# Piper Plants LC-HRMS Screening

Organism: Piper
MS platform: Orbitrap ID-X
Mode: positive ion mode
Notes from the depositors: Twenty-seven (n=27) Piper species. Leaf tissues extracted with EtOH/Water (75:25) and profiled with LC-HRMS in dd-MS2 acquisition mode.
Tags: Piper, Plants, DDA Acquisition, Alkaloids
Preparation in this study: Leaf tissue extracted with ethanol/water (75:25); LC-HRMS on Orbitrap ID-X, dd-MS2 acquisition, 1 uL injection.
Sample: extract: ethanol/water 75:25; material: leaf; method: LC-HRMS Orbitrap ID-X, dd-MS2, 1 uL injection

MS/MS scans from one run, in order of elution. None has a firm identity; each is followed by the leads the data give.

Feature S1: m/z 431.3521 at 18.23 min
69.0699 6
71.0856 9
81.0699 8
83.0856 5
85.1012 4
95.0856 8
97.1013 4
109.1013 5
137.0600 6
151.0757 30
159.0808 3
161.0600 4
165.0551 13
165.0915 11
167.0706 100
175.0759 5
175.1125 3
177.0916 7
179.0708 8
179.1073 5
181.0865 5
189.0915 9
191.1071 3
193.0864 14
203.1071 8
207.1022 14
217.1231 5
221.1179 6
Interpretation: Likely formula C28H46O3 ([M+H]+, ion C28H47O3+). Likely class: Prenol lipids. Estimated probability 0.75.
Fragment ions: 69.0699 C5H9+ | 71.0856 C5H11+ | 81.0699 C6H9+ | 83.0856 C6H11+ | 85.1012 C6H13+ | 95.0856 C7H11+ | 109.1013 C8H13+ | 137.0600 C8H9O2+ | 151.0757 C9H11O2+ | 165.0551 C9H9O3+ | 165.0915 C10H13O2+ | 167.0706 C9H11O3+ | 175.0759 C11H11O2+ | 177.0916 C11H13O2+ | 179.0708 C10H11O3+ | 179.1073 C11H15O2+ | 181.0865 C10H13O3+ | 189.0915 C12H13O2+ | 193.0864 C11H13O3+ | 203.1071 C13H15O2+ | 207.1022 C12H15O3+ | 217.1231 C14H17O2+ | 221.1179 C13H17O3+
Ranked candidates for C28H46O3 [M+H]+: CC(=CCC1=C(O)C(C)=C(C)C(=O)C1=O)CCCC(C)CCCC(C)CCCC(C)C (0.25) | CC1=C(C)C2=C(CCC(C)(CCCC(C)CCCC(C)CCCC(C)C)O2)C(=O)C1=O (0.19) | 2-hexadecyl-2,7,8-trimethyl-3,4-dihydrochromene-5,6-dione, CCCCCCCCCCCCCCCCC1(C)CCC2=C(O1)C(C)=C(C)C(=O)C2=O (0.03) | not listed (0.53)

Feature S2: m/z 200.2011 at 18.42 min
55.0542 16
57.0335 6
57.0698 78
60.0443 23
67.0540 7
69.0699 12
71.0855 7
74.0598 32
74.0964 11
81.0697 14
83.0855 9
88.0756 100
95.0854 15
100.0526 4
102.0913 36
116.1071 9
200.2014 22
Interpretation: [M+H]+ of C12H25NO; a weak lead is Dodecanamide, CCCCCCCCCCCC(N)=O or something close to it. Likely class: Fatty Acyls. Estimated probability 0.51.
Fragment ions: 55.0542 C4H7+ | 57.0335 C3H5O+ | 57.0698 C4H9+ | 60.0443 C2H6NO+ | 67.0540 C5H7+ | 69.0699 C5H9+ | 71.0855 C5H11+ | 74.0598 C3H8NO+ | 74.0964 C4H12N+ | 81.0697 C6H9+ | 83.0855 C6H11+ | 88.0756 C4H10NO+ | 95.0854 C7H11+ | 102.0913 C5H12NO+ | 116.1071 C6H14NO+ | 200.2014 precursor
Ranked candidates for C12H25NO [M+H]+: Dodecanamide, CCCCCCCCCCCC(N)=O (0.43) | not listed (0.57)

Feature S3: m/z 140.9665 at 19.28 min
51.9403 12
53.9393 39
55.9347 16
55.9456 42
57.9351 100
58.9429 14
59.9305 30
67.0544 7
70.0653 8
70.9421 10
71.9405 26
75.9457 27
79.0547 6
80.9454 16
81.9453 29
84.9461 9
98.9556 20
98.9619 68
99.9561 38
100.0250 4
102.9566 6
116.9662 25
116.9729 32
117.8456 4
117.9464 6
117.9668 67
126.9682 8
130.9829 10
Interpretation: Reads as inorganic or metal-containing ion. Estimated probability 0.80.

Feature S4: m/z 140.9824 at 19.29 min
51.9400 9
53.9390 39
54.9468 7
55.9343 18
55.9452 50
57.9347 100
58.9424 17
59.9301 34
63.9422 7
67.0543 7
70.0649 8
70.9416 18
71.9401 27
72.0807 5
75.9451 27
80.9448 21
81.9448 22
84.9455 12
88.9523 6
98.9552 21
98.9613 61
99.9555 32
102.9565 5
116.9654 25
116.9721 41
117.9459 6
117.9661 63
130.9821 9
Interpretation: Reads as inorganic or metal-containing ion. Estimated probability 0.80.
